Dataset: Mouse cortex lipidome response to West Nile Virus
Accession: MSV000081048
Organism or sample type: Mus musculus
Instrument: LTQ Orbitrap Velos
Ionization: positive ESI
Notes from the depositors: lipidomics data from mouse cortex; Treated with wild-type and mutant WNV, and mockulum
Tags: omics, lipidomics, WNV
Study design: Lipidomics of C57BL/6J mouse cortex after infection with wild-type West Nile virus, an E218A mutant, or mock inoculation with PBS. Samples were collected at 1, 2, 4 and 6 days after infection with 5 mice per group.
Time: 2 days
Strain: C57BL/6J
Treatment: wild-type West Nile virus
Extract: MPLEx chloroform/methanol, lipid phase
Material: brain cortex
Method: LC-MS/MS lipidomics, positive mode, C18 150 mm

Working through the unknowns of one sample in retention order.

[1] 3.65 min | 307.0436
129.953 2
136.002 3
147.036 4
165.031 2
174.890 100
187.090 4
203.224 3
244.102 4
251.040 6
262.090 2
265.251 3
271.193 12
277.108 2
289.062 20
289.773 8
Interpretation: Best ion formula, uncertain: C14H11O8+. A better scan would help confirm this. Some main peaks are unassigned, so the spectrum may be mixed.

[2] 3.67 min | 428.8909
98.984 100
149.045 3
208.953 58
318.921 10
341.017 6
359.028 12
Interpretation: [M+H]+ of C9H15Cl6O4P; probably Tris(1,3-dichloro-2-propyl) phosphate, O=P(OC(CCl)CCl)(OC(CCl)CCl)OC(CCl)CCl or a near isomer. Likely class: Organic phosphoric acids and derivatives.
Structure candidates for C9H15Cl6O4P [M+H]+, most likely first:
- 0.40 Tris(1,3-dichloro-2-propyl) phosphate, O=P(OC(CCl)CCl)(OC(CCl)CCl)OC(CCl)CCl
- 0.60 not listed
Peak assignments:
- m/z 208.953 C3H8Cl2O4P+

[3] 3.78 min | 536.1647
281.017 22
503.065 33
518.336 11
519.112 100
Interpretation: Likely siloxane background ion. A better scan would help confirm this.

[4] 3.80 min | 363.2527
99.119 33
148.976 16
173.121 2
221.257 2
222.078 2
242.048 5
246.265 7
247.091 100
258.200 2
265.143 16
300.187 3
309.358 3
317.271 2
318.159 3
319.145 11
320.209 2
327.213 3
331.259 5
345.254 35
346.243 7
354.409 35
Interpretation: Best ion formula, uncertain: C22H35O4+. A better scan would help confirm this. Some main peaks are unassigned, so the spectrum may be mixed.

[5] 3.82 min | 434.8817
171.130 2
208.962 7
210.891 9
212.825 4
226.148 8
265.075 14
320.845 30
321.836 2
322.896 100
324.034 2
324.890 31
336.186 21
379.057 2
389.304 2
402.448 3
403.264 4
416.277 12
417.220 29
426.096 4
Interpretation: Likely inorganic or metal-containing ion. A better scan would help confirm this.

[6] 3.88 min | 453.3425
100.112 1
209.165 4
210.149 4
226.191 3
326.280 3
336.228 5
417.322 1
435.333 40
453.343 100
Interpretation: [M+H]+ of C24H44N4O4; best candidate, uncertain: O=C1CCCCC(=O)NCCCCCCNC(=O)CCCCC(=O)NCCCCCCN1. Likely class: Lactams.
Structure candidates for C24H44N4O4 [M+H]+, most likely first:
- 0.64 O=C1CCCCC(=O)NCCCCCCNC(=O)CCCCC(=O)NCCCCCCN1
- 0.08 O=C1CCCCCNC(=O)CCCCCNC(=O)CCCCCNC(=O)CCCCCN1
- 0.28 not listed
Peak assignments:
- m/z 209.165 C12H21N2O+
- m/z 210.149 C12H20NO2+
- m/z 226.191 C12H24N3O+
- m/z 326.280 C18H36N3O2+
- m/z 336.228 C18H30N3O3+
- m/z 435.333 C24H43N4O3+ (H2O lost)
- m/z 453.343 precursor

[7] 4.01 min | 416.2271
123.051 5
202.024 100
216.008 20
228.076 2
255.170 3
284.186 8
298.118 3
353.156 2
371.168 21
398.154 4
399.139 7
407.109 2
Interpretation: The ion is C20H34NO8+. A better scan would help confirm this. Some main peaks are unassigned, so the spectrum may be mixed.

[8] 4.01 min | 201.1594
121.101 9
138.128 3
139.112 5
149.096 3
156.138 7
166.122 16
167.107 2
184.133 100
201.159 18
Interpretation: Tentatively decanediamide, NC(=O)CCCCCCCCC(N)=O or a related isomer (C10H20N2O2, [M+H]+). Likely class: Fatty Acyls.
Structure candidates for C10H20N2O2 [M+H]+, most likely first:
- 0.37 decanediamide, NC(=O)CCCCCCCCC(N)=O
- 0.03 2-methylnonanediamide, CC(CCCCCCC(N)=O)C(N)=O
- 0.60 not listed
Peak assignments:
- m/z 121.101 C9H13+ (CH8N2O2 lost)
- m/z 139.112 C9H15O+ (CH6N2O lost)
- m/z 156.138 C9H18NO+ (CH3NO lost)
- m/z 166.122 C10H16NO+ (H2O + NH3 lost)
- m/z 184.133 C10H18NO2+ (NH3 lost)
- m/z 201.159 precursor
